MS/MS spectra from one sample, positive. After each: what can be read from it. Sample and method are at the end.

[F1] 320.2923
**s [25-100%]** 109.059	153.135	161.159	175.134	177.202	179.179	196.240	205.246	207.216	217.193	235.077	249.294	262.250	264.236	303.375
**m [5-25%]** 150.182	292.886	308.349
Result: Tentative composition C21H38NO+. A better scan would help confirm this. RT 32.1 min.

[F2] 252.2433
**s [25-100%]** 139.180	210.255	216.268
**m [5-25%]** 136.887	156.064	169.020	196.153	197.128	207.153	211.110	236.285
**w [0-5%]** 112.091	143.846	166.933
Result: Ion formula C15H30N3+; adduct and structure open. A better scan would help confirm this. Some main peaks are unassigned, so the spectrum may be mixed. RT 32.8 min.

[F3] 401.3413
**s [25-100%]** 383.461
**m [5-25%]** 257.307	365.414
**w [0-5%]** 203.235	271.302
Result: Ion formula C27H45O2+; adduct and structure open. A better scan would help confirm this. Some main peaks are unassigned, so the spectrum may be mixed. RT 32.3 min.

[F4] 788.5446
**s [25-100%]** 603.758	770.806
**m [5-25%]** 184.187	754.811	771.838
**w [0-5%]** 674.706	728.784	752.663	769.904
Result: Tentative composition C42H79NO10P+. A better scan would help confirm this. Some main peaks are unassigned, so the spectrum may be mixed. RT 32.7 min.

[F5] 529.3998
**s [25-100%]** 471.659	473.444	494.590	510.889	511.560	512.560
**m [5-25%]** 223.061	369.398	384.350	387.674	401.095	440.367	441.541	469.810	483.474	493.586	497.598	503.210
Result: Tentative composition C32H53N2O4+. Another ion of the same compound would help confirm this. Some main peaks are unassigned, so the spectrum may be mixed. RT 32.8 min.

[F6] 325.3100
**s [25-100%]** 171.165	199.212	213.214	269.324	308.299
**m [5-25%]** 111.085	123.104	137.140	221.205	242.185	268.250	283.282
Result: Ion formula C21H41O2+; adduct and structure open. A better scan would help confirm this. Some main peaks are unassigned, so the spectrum may be mixed. RT 32.0 min.

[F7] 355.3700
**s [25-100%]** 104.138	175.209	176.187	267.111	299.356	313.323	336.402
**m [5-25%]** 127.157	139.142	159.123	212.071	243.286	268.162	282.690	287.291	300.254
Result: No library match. Formula: undetermined. Losses from the precursor: C3H6 to 313.323. RT 31.8 min.

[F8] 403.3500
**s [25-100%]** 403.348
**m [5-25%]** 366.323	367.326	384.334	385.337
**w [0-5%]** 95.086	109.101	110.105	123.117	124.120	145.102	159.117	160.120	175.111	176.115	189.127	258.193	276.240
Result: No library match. Formula: undetermined. Small ions: 159.117 C12H15+, 145.102 C11H13+, 123.117 C9H15+, 109.101 C8H13+, 95.086 C7H11+. RT 32.7 min.

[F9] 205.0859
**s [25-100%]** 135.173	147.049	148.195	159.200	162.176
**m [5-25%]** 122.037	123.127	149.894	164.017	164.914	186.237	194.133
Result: Tentative composition C12H13O3+. A better scan would help confirm this. Some main peaks are unassigned, so the spectrum may be mixed. RT 31.7 min.

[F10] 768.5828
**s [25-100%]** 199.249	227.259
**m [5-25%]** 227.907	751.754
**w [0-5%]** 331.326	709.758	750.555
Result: Tentative composition C40H82NO12+. A better scan would help confirm this. RT 31.8 min.

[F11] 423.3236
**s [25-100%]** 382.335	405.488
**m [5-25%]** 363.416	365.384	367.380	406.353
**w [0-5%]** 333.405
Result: Tentative composition C27H44NaO2+. Another ion of the same compound would help confirm this. Some main peaks are unassigned, so the spectrum may be mixed. RT 32.8 min.

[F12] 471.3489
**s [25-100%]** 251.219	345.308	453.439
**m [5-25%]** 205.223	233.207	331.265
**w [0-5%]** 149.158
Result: Ion formula C30H47O4+; adduct and structure open. A better scan would help confirm this. Some main peaks are unassigned, so the spectrum may be mixed. RT 32.2 min.

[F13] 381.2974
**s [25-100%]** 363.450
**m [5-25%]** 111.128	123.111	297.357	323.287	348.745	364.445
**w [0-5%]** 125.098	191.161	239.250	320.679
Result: Tentative composition C21H42NaO4+. A better scan would help confirm this. RT 32.1 min.

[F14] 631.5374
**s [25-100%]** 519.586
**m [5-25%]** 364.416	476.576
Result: Reads as inorganic or metal-containing ion. A better scan would help confirm this. RT 32.7 min.

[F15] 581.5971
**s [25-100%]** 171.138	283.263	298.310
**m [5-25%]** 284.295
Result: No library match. Candidate ion formulas, none certain: C37H77N2O2+, score 0.34. RT 32.0 min.

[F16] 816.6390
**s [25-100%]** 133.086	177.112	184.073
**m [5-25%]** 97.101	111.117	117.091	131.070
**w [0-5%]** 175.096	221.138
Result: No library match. Formula: undetermined. Small ions: 111.117 C8H15+, 97.101 C7H13+. RT 32.7 min.

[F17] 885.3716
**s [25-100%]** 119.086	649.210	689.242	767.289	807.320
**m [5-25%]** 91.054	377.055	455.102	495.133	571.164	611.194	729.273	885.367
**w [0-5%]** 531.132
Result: [M+H]+ of C53H58O8P2; best candidate, uncertain: CC(C)(c1ccccc1)c1ccc(OP2(=O)OCC3(CO2)COP(=O)(Oc2ccc(C(C)(C)c4ccccc4)cc2C(C)(C)c2ccccc2)OC3)c(C(C)(C)c2ccccc2)c1. RT 32.2 min.
Possible structures for C53H58O8P2 [M+H]+ (probability): CC(C)(c1ccccc1)c1ccc(OP2(=O)OCC3(CO2)COP(=O)(Oc2ccc(C(C)(C)c4ccccc4)cc2C(C)(C)c2ccccc2)OC3)c(C(C)(C)c2ccccc2)c1 0.56 | other 0.44
Annotated peaks: 885.367 = C53H59O8P2+ (precursor) | 807.320 = C47H53O8P2+ loss of C6H6 | 729.273 = C41H47O8P2+ | 611.194 = C32H37O8P2+ | 377.055 = C14H19O8P2+ | 119.086 = C9H11+ | 91.054 = C7H7+

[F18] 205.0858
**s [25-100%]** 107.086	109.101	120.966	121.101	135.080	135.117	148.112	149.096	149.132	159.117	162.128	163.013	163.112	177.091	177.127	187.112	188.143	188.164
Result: Ion formula C12H13O3+; adduct and structure open. A better scan would help confirm this. RT 32.8 min.

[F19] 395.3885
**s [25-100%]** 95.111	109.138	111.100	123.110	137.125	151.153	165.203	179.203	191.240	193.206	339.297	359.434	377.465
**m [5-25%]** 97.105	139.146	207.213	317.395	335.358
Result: Ion formula C26H51O2+; adduct and structure open. A better scan would help confirm this. Some main peaks are unassigned, so the spectrum may be mixed. RT 31.8 min.

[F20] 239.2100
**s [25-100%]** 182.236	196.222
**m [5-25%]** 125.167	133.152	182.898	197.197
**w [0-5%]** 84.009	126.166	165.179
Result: Tentative composition C14H27N2O+. A better scan would help confirm this. Some main peaks are unassigned, so the spectrum may be mixed. RT 31.9 min.

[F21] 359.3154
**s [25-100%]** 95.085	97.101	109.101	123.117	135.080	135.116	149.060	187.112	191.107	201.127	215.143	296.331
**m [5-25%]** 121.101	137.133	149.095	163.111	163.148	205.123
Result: Ion formula C21H43O4+; adduct and structure open. RT 32.1 min.

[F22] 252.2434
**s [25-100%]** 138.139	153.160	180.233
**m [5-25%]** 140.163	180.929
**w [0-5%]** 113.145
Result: Ion formula C15H30N3+; adduct and structure open. A better scan would help confirm this. Some main peaks are unassigned, so the spectrum may be mixed. RT 31.7 min.

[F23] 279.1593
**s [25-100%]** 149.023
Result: [M+H]+ of C16H22O4; a weak lead is Dibutyl phthalate, CCCCOC(=O)c1ccccc1C(=O)OCCCC or something close to it. Likely class: Benzene and substituted derivatives. RT 32.6 min.
Possible structures for C16H22O4 [M+H]+ (probability): Dibutyl phthalate, CCCCOC(=O)c1ccccc1C(=O)OCCCC 0.52 | Octyl hydrogen phthalate, CCCCCCCCOC(=O)c1ccccc1C(=O)O 0.05 | Diisobutyl phthalate, CC(C)COC(=O)c1ccccc1C(=O)OCC(C)C 0.04 | other 0.39
Annotated peaks: 149.023 = C8H5O3+

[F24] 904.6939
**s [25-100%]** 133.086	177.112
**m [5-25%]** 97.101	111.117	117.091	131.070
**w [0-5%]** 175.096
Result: [M+NH4]+ of C46H94O15; a weak lead is CCCCCCCCCCCCCCCCCCOCCOCCOCCOCCOCCOCCOCCOCCOCCOCCOCCOCCOCCOCCO or something close to it. RT 31.6 min.
Possible structures for C46H94O15 [M+NH4]+ (probability): CCCCCCCCCCCCCCCCCCOCCOCCOCCOCCOCCOCCOCCOCCOCCOCCOCCOCCOCCOCCO 0.60 | other 0.40
Annotated peaks: 177.112 = C8H17O4+ | 133.086 = C6H13O3+ | 131.070 = C6H11O3+ | 117.091 = C6H13O2+ | 111.117 = C8H15+ | 97.101 = C7H13+

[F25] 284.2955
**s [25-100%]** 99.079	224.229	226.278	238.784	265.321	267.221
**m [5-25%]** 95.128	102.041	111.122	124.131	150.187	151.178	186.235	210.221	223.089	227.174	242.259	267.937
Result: Tentative composition C18H38NO+. A better scan would help confirm this. Some main peaks are unassigned, so the spectrum may be mixed. RT 31.6 min.

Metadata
Sample origin: Homo sapiens
MS platform: LTQ Orbitrap Velos
Treatment: mock infection
Method: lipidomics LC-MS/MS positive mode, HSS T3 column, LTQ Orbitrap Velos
Time: 0 h
Material: primary human airway epithelial cells
Data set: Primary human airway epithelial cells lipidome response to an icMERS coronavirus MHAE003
